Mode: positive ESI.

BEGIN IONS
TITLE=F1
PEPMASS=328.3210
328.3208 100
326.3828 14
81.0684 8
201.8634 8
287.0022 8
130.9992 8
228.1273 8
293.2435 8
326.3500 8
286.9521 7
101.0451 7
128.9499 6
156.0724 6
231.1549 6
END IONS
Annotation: Best ion formula, uncertain: C20H42NO2+. A better scan would help confirm this. tR 439 s.

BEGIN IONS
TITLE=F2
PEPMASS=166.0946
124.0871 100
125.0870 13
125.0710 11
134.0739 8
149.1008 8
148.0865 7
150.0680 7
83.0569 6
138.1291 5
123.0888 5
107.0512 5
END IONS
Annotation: By mass alone: 124.0871 C6H10N3+. No confident formula. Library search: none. tR 445 s.

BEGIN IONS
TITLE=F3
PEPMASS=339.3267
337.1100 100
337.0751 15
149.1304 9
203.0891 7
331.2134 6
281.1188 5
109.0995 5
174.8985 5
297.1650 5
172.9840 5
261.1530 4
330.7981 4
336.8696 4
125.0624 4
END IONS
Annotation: Best ion formula, uncertain: C22H43O2+. Some main peaks are unassigned, so the spectrum may be mixed. tR 447 s.

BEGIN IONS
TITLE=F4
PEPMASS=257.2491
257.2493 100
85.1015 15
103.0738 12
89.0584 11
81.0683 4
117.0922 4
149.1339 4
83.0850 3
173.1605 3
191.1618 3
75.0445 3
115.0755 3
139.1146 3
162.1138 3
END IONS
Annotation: By mass alone: 115.0755 C6H11O2+, 85.1015 C6H13+, 75.0445 C3H7O2+. No confident formula. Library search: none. tR 449 s.

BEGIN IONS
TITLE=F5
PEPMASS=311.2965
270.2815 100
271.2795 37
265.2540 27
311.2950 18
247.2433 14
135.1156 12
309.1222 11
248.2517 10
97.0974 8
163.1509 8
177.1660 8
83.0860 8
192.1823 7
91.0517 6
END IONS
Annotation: Ion formula C20H39O2+; adduct and structure open. A better scan would help confirm this. Some main peaks are unassigned, so the spectrum may be mixed. tR 450 s.

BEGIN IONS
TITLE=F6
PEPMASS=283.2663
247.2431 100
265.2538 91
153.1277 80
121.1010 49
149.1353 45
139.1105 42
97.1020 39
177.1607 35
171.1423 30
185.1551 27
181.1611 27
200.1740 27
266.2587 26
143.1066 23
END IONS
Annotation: No confident formula. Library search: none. tR 456 s.

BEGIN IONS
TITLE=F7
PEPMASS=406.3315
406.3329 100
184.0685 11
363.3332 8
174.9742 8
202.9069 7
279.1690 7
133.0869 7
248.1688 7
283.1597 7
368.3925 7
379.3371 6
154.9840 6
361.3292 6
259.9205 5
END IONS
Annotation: Best ion formula, uncertain: C25H44NO3+. A better scan would help confirm this. tR 457 s.

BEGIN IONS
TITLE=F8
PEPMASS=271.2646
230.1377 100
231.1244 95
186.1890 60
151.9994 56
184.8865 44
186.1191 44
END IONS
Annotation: Best ion formula, uncertain: C17H35O2+. A better scan would help confirm this. tR 467 s.

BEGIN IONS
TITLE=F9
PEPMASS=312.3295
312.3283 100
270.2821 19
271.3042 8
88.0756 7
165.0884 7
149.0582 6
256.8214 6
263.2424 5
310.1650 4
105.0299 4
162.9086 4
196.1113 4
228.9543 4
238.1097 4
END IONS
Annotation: Precursor loses C3H6 to 270.2821. By mass alone: 88.0756 C4H10NO+. No confident formula. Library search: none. tR 476 s.

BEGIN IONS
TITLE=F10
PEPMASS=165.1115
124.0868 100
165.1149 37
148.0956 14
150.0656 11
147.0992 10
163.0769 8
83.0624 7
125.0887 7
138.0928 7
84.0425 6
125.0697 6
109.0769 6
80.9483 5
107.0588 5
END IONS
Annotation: Best ion formula, uncertain: C6H14N4Na+. Another ion of the same compound would help confirm this. (p = 0.71). tR 479 s.
Peak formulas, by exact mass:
- m/z 107.0588 C4H8N2Na+ loss of C2H6N2
- m/z 109.0769 C6H9N2+ loss of H5N2Na
- m/z 124.0868 C6H10N3+ loss of H4NNa

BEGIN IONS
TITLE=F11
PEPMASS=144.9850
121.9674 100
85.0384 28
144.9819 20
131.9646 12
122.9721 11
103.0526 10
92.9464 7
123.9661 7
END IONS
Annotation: Likely inorganic or metal-containing ion. A better scan would help confirm this. (p = 0.76). tR 481 s.

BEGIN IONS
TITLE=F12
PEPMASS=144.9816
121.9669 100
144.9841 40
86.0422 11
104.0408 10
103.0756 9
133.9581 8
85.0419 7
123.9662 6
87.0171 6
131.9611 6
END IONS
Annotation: Best ion formula, uncertain: C2H7ClO3P+. A better scan would help confirm this. Some main peaks are unassigned, so the spectrum may be mixed. tR 491 s.

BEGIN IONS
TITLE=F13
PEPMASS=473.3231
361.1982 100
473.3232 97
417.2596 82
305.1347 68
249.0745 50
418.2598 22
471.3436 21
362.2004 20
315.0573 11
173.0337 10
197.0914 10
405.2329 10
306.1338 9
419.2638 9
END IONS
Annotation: Precursor loses C4H8 to 417.2596. Formula candidates: C24H45N2O7+ 0.09. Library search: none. tR 494 s.

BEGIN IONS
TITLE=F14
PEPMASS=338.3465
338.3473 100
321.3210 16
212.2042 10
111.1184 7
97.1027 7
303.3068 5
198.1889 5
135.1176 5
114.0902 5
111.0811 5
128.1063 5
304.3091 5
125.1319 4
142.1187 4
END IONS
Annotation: By mass alone: 135.1176 C10H15+, 125.1319 C9H17+, 111.0811 C7H11O+. No confident formula. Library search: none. tR 496 s.

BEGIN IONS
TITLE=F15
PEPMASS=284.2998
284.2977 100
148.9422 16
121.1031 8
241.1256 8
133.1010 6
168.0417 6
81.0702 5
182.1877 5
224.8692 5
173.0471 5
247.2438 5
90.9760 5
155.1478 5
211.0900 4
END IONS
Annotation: By mass alone: 81.0702 C6H9+. No confident formula. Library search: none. tR 498 s.

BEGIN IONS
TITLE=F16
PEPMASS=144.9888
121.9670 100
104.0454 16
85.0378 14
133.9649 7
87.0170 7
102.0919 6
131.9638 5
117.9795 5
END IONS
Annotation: Likely inorganic or metal-containing ion. (p = 0.80). tR 499 s.

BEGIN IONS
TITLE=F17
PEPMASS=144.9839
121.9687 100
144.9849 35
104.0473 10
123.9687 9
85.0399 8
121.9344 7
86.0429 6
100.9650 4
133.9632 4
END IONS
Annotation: Best ion formula, uncertain: C5H2N2NaS+. A better scan would help confirm this. Some main peaks are unassigned, so the spectrum may be mixed. tR 504 s.

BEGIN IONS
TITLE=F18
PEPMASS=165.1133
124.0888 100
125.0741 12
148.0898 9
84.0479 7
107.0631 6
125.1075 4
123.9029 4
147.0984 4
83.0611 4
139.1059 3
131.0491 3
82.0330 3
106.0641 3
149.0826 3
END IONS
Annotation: Best ion formula, uncertain: C8H13N4+. A better scan would help confirm this. Some main peaks are unassigned, so the spectrum may be mixed. tR 506 s.

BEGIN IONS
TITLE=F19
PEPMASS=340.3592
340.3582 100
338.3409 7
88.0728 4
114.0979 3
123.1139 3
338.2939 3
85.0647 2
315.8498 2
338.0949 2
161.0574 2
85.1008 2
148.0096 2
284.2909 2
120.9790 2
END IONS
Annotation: Best ion formula, uncertain: C22H46NO+. A better scan would help confirm this. tR 510 s.

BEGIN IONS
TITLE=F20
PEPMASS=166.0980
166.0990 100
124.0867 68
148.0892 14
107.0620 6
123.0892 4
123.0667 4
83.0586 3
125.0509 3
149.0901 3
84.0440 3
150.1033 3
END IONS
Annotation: C8H12N3O+; most likely C8H11N3O as [M+H]+. No structure assigned. A better scan would help confirm this. (p = 0.92). tR 511 s.
Peak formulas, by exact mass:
- m/z 84.0440 C4H6NO+ loss of C4H6N2
- m/z 124.0867 C6H10N3+ loss of C2H2O
- m/z 166.0990 precursor

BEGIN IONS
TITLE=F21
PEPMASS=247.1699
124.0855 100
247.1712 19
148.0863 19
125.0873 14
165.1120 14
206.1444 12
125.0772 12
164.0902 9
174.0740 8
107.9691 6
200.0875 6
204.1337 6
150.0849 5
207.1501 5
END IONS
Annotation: Best ion formula, uncertain: C16H23O2+. A better scan would help confirm this. Some main peaks are unassigned, so the spectrum may be mixed. tR 515 s.

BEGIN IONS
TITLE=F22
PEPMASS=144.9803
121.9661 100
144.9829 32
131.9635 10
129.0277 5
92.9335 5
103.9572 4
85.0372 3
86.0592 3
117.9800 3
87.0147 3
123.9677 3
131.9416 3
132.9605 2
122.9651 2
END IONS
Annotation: Likely inorganic or metal-containing ion. (p = 0.80). tR 519 s.

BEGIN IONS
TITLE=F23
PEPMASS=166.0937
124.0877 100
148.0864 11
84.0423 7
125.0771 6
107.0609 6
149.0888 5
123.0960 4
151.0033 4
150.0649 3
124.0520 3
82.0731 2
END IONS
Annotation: No confident formula. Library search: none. tR 524 s.

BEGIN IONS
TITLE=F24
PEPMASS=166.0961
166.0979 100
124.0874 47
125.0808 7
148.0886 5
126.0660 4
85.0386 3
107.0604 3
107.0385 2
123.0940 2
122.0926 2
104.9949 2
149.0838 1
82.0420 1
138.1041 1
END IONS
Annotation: By mass alone: 126.0660 C5H8N3O+, 107.0604 C6H7N2+. No confident formula. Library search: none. tR 525 s.

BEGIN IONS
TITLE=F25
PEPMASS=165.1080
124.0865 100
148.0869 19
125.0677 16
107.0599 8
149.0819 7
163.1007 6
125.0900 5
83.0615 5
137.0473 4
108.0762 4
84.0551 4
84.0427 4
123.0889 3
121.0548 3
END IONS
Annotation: No confident formula. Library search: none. tR 526 s.

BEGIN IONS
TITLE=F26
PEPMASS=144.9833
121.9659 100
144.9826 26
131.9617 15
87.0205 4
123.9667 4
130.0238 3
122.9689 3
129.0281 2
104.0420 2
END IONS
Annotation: Likely inorganic or metal-containing ion. (p = 0.80). tR 526 s.

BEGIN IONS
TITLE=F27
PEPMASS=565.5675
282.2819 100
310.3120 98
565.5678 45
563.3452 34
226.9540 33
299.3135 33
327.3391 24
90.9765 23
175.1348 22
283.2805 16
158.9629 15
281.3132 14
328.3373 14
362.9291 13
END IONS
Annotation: Ion formula C36H73N2O2+; adduct and structure open. A better scan would help confirm this. tR 527 s.

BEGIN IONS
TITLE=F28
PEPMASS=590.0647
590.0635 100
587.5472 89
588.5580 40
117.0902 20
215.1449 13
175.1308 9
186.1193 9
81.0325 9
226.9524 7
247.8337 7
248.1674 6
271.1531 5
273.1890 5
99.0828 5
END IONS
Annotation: Likely inorganic or metal-containing ion. (p = 0.80). tR 527 s.

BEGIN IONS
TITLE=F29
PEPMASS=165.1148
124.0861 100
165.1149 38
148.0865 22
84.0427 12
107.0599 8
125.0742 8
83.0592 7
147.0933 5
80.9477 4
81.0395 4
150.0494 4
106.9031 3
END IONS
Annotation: Best ion formula, uncertain: C8H13N4+. A better scan would help confirm this. (p = 0.59). tR 529 s.
Peak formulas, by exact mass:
- m/z 107.0599 C6H7N2+ loss of C2H6N2
- m/z 124.0861 C6H10N3+ loss of C2H3N
- m/z 148.0865 C8H10N3+ loss of NH3
- m/z 165.1149 precursor

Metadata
Organism: Homo sapiens
Acquired on: impact
Study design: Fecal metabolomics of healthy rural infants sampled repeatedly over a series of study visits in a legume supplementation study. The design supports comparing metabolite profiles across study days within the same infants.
Clinical group: healthy
Extract: ethanol-water (9:1)
Material: feces
Method: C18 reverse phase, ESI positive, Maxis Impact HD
Time: day 18
Dataset: Malawi Legume Study
Keywords: Stool, metabolomics
